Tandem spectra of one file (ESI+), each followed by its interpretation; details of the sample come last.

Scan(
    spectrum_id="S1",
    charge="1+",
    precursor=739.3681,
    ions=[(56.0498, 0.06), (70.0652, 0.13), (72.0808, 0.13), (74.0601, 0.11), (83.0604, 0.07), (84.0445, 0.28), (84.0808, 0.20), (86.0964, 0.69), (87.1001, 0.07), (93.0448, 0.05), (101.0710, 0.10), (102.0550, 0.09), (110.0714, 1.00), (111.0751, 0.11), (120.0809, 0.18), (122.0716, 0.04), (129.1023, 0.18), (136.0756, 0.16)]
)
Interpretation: By mass alone: 136.0756 C8H10NO+, 129.1023 C6H13N2O+, 120.0809 C8H10N+, 110.0714 C5H8N3+, 102.0550 C4H8NO2+, 101.0710 C4H9N2O+, 93.0448 C5H5N2+, 86.0964 C5H12N+, 84.0808 C5H10N+, 84.0445 C4H6NO+, 83.0604 C4H7N2+, 74.0601 C3H8NO+, 72.0808 C4H10N+, 70.0652 C4H8N+, 56.0498 C3H6N+. Possible markers: 136.0756 (tyrosine immonium), 120.0809 (phenylalanine immonium), 110.0714 (histidine immonium). Formula: undetermined. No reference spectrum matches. The spectrum may be mixed. It comes off at 7.2 min. Collision energy 32.

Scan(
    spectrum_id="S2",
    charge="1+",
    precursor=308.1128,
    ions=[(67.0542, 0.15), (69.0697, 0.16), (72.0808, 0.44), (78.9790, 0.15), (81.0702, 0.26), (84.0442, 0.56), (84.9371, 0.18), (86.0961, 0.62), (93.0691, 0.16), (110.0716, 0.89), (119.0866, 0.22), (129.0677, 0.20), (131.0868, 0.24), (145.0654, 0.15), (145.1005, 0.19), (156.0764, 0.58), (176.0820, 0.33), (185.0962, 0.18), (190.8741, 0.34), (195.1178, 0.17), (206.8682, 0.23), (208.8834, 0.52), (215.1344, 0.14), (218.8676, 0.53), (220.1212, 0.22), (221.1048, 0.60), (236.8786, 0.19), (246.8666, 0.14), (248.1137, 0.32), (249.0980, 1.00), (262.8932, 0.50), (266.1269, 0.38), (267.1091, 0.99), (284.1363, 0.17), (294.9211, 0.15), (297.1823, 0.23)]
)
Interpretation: By mass alone: 156.0764 C6H10N3O2+, 110.0716 C5H8N3+, 86.0961 C5H12N+, 84.0442 C4H6NO+, 81.0702 C6H9+, 72.0808 C4H10N+, 69.0697 C5H9+, 67.0542 C5H7+. Possible markers: 110.0716 (histidine immonium), 86.0961 (leucine or isoleucine immonium), 84.0442 (glutamate or glutamine fragment). Formula: undetermined. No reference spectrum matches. It comes off at 7.0 min. Collision energy 32.

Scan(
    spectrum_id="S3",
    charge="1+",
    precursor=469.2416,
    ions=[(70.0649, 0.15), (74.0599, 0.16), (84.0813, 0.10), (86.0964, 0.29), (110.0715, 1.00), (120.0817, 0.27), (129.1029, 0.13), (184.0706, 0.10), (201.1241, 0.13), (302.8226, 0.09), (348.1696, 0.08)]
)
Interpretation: By mass alone: 129.1029 C6H13N2O+, 110.0715 C5H8N3+, 86.0964 C5H12N+, 84.0813 C5H10N+, 74.0599 C3H8NO+, 70.0649 C4H8N+. Possible markers: 110.0715 (histidine immonium), 70.0649 (proline immonium). Formula: undetermined. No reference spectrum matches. The spectrum may be mixed. It comes off at 7.3 min. Collision energy 32.

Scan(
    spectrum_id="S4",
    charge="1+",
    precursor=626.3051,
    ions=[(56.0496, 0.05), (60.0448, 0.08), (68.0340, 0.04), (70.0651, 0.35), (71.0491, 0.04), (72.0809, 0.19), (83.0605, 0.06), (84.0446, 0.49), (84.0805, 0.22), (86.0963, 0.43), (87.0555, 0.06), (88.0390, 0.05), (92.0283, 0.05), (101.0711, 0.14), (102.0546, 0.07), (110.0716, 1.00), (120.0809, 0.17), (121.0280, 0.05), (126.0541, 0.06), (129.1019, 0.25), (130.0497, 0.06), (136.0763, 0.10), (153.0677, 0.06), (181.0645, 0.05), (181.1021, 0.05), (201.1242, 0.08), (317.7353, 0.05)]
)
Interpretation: By mass alone: 136.0763 C8H10NO+, 130.0497 C5H8NO3+, 120.0809 C8H10N+, 110.0716 C5H8N3+, 102.0546 C4H8NO2+, 101.0711 C4H9N2O+, 87.0555 C3H7N2O+, 86.0963 C5H12N+, 84.0805 C5H10N+, 84.0446 C4H6NO+, 83.0605 C4H7N2+, 72.0809 C4H10N+, 70.0651 C4H8N+, 60.0448 C2H6NO+. Possible markers: 120.0809 (phenylalanine immonium), 110.0716 (histidine immonium), 86.0963 (leucine or isoleucine immonium). Formula: undetermined. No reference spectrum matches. The spectrum may be mixed. It comes off at 7.1 min. Collision energy 32.

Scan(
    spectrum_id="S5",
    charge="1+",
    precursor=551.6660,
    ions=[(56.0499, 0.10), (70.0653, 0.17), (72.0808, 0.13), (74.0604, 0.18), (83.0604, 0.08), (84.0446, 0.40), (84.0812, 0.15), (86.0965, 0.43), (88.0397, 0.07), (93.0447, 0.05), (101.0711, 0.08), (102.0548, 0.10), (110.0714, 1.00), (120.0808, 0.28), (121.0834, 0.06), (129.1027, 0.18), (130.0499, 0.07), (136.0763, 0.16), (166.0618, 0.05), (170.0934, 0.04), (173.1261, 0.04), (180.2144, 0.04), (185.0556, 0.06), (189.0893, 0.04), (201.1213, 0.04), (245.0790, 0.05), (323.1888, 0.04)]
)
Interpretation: By mass alone: 136.0763 C8H10NO+, 130.0499 C5H8NO3+, 129.1027 C6H13N2O+, 120.0808 C8H10N+, 110.0714 C5H8N3+, 102.0548 C4H8NO2+, 101.0711 C4H9N2O+, 93.0447 C5H5N2+, 88.0397 C3H6NO2+, 86.0965 C5H12N+, 84.0812 C5H10N+, 84.0446 C4H6NO+, 83.0604 C4H7N2+, 74.0604 C3H8NO+, 72.0808 C4H10N+, 70.0653 C4H8N+, 56.0499 C3H6N+. Possible markers: 136.0763 (tyrosine immonium), 120.0808 (phenylalanine immonium), 110.0714 (histidine immonium). Formula: undetermined. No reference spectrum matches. The spectrum may be mixed. It comes off at 7.3 min. Collision energy 32.

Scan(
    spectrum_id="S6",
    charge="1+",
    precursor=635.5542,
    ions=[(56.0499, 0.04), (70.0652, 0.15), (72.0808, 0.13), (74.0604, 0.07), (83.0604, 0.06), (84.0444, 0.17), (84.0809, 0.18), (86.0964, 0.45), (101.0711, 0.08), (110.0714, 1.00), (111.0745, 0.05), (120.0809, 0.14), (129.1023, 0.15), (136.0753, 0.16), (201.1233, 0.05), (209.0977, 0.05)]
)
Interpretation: By mass alone: 129.1023 C6H13N2O+, 120.0809 C8H10N+, 110.0714 C5H8N3+, 101.0711 C4H9N2O+, 86.0964 C5H12N+, 84.0809 C5H10N+, 84.0444 C4H6NO+, 83.0604 C4H7N2+, 74.0604 C3H8NO+, 72.0808 C4H10N+, 70.0652 C4H8N+. Possible markers: 110.0714 (histidine immonium), 86.0964 (leucine or isoleucine immonium), 84.0809 (lysine or pipecolate immonium). Formula: undetermined. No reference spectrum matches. The spectrum may be mixed. It comes off at 7.3 min. Collision energy 32.

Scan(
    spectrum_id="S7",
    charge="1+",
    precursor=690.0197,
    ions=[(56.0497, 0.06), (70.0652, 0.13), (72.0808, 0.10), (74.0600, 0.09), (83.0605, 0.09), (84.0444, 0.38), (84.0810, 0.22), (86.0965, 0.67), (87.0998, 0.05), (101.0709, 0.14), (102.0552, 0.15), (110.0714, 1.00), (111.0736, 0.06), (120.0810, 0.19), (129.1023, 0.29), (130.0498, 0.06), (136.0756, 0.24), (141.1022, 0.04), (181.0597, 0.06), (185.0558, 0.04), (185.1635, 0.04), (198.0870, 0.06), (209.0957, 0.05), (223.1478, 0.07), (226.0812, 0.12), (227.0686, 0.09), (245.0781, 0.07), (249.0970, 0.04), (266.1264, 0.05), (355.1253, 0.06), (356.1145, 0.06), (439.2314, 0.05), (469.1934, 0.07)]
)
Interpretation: By mass alone: 136.0756 C8H10NO+, 130.0498 C5H8NO3+, 129.1023 C6H13N2O+, 120.0810 C8H10N+, 110.0714 C5H8N3+, 102.0552 C4H8NO2+, 101.0709 C4H9N2O+, 86.0965 C5H12N+, 84.0810 C5H10N+, 84.0444 C4H6NO+, 83.0605 C4H7N2+, 74.0600 C3H8NO+, 72.0808 C4H10N+, 70.0652 C4H8N+, 56.0497 C3H6N+. Possible markers: 136.0756 (tyrosine immonium), 120.0810 (phenylalanine immonium), 110.0714 (histidine immonium). Formula: undetermined. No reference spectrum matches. It comes off at 7.3 min. Collision energy 32.

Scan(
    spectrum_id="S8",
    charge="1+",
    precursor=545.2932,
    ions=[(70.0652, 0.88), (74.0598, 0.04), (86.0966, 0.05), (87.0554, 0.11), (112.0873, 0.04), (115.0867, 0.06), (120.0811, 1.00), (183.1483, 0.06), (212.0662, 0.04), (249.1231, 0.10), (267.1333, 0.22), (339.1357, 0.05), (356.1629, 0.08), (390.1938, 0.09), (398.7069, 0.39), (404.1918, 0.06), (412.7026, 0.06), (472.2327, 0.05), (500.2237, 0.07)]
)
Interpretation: By mass alone: 120.0811 C8H10N+, 115.0867 C5H11N2O+, 87.0554 C3H7N2O+, 70.0652 C4H8N+. Possible markers: 120.0811 (phenylalanine immonium), 70.0652 (proline immonium). Formula: undetermined. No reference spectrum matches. The spectrum may be mixed. It comes off at 7.0 min. Collision energy 32.

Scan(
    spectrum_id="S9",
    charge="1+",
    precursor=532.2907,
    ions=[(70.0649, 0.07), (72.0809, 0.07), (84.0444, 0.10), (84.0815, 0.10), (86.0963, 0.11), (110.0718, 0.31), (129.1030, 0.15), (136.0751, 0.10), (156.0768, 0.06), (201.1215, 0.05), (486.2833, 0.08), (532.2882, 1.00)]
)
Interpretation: By mass alone: 156.0768 C6H10N3O2+, 86.0963 C5H12N+, 84.0444 C4H6NO+, 72.0809 C4H10N+, 70.0649 C4H8N+. Possible markers: 86.0963 (leucine or isoleucine immonium), 84.0444 (glutamate or glutamine fragment), 70.0649 (proline immonium). Formula: undetermined. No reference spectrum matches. It comes off at 7.1 min. Collision energy 32.

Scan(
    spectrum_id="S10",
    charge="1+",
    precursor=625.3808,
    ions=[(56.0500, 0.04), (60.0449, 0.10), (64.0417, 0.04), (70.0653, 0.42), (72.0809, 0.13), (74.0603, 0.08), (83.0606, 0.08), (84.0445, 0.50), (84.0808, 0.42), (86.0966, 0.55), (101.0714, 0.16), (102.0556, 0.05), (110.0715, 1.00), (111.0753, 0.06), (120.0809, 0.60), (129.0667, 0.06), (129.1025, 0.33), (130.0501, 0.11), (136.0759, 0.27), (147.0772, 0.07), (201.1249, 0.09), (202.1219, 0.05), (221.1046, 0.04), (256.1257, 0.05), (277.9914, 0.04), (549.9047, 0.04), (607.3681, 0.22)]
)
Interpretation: By mass alone: 136.0759 C8H10NO+, 130.0501 C5H8NO3+, 129.1025 C6H13N2O+, 120.0809 C8H10N+, 110.0715 C5H8N3+, 101.0714 C4H9N2O+, 86.0966 C5H12N+, 84.0808 C5H10N+, 84.0445 C4H6NO+, 83.0606 C4H7N2+, 74.0603 C3H8NO+, 72.0809 C4H10N+, 70.0653 C4H8N+, 60.0449 C2H6NO+. Possible markers: 136.0759 (tyrosine immonium), 120.0809 (phenylalanine immonium), 110.0715 (histidine immonium). Candidate ion formulas, none certain: C31H53N4O9+, score 0.47. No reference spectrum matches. It comes off at 7.2 min. Collision energy 32.

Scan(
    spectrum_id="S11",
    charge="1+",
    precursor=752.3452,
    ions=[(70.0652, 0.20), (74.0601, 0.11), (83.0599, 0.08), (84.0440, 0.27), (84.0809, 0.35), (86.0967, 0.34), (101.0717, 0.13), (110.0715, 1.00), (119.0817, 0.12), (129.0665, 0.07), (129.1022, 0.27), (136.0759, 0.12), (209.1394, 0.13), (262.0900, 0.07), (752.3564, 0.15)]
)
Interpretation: By mass alone: 136.0759 C8H10NO+, 129.1022 C6H13N2O+, 129.0665 C5H9N2O2+, 119.0817 C4H11N2O2+, 110.0715 C5H8N3+, 86.0967 C5H12N+, 84.0809 C5H10N+, 84.0440 C4H6NO+, 83.0599 C4H7N2+, 74.0601 C3H8NO+, 70.0652 C4H8N+. Possible markers: 110.0715 (histidine immonium), 86.0967 (leucine or isoleucine immonium), 84.0809 (lysine or pipecolate immonium). Formula: undetermined. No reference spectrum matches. The spectrum may be mixed. It comes off at 7.1 min. Collision energy 32.

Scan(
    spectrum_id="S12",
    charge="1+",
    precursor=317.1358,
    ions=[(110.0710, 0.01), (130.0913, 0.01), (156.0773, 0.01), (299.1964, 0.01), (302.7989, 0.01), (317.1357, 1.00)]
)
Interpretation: Ion formula C16H22NaO5+; adduct and structure open. Another ion of the same compound would help confirm this. It comes off at 7.1 min. Collision energy 32.

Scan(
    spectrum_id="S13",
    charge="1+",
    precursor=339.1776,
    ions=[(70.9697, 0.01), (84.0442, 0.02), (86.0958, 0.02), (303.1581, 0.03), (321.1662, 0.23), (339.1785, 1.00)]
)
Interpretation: Losses from the precursor: H2O to 321.1662. By mass alone: 84.0442 C4H6NO+. Formula: undetermined. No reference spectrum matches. It comes off at 7.2 min. Collision energy 32.

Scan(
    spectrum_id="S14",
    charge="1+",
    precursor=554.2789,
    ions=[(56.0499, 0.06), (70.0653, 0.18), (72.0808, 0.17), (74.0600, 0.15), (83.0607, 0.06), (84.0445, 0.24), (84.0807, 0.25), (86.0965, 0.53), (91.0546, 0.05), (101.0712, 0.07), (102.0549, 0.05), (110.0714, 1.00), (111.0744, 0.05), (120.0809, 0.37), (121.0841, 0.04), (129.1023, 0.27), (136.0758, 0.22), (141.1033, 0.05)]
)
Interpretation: By mass alone: 136.0758 C8H10NO+, 129.1023 C6H13N2O+, 120.0809 C8H10N+, 110.0714 C5H8N3+, 102.0549 C4H8NO2+, 101.0712 C4H9N2O+, 91.0546 C7H7+, 86.0965 C5H12N+, 84.0807 C5H10N+, 84.0445 C4H6NO+, 83.0607 C4H7N2+, 74.0600 C3H8NO+, 72.0808 C4H10N+, 70.0653 C4H8N+, 56.0499 C3H6N+. Possible markers: 136.0758 (tyrosine immonium), 120.0809 (phenylalanine immonium), 110.0714 (histidine immonium). Formula: undetermined. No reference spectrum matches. It comes off at 7.3 min. Collision energy 32.

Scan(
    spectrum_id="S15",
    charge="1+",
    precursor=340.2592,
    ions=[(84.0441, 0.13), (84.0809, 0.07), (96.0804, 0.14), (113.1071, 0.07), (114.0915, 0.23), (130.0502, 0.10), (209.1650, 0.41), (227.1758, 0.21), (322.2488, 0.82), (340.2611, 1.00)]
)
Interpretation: [M+H]+ of C18H33N3O3, probably O=C1CCCCCNC(=O)CCCCCNC(=O)CCCCCN1. Class: Lactams. Estimated probability 0.73. It comes off at 7.0 min. Collision energy 32.
Structure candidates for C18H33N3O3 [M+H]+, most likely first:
O=C1CCCCCNC(=O)CCCCCNC(=O)CCCCCN1 73%
something else 27%
Peaks:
84.0441 = C4H6NO+
84.0809 = C5H10N+
96.0804 = C6H10N+
113.1071 = C6H13N2+
114.0915 = C6H12NO+
130.0502 = C5H8NO3+
209.1650 = C12H21N2O+
227.1758 = C12H23N2O2+
322.2488 = C18H32N3O2+
340.2611 = precursor

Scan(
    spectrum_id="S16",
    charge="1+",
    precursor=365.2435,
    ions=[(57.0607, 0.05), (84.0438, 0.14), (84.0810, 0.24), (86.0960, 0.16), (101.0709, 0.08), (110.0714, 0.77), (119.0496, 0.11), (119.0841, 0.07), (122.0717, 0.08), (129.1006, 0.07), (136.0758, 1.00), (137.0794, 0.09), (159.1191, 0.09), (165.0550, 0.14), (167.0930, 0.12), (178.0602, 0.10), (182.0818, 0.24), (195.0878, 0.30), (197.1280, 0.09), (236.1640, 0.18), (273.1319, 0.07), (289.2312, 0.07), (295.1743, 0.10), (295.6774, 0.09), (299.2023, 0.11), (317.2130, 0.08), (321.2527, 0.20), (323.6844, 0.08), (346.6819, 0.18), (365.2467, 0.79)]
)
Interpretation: By mass alone: 136.0758 C8H10NO+, 122.0717 C6H8N3+, 110.0714 C5H8N3+, 101.0709 C4H9N2O+, 86.0960 C5H12N+, 84.0810 C5H10N+. Possible markers: 136.0758 (tyrosine immonium), 110.0714 (histidine immonium), 86.0960 (leucine or isoleucine immonium). Formula: undetermined. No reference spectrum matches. The spectrum may be mixed. It comes off at 7.2 min. Collision energy 32.

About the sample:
Organism: Homo sapiens
MS platform: Thermo Q Exactive HF-X Orbitrap
Material: seminal plasma
Clinical group: normal semen quality
Birth outcome: Not-live birth
Run details: seminal quality: NSQ; chromatography: Reversed phase; Acquity UPLC HSS T3 C18 (100 x 2.1mm, 1.8um)
Data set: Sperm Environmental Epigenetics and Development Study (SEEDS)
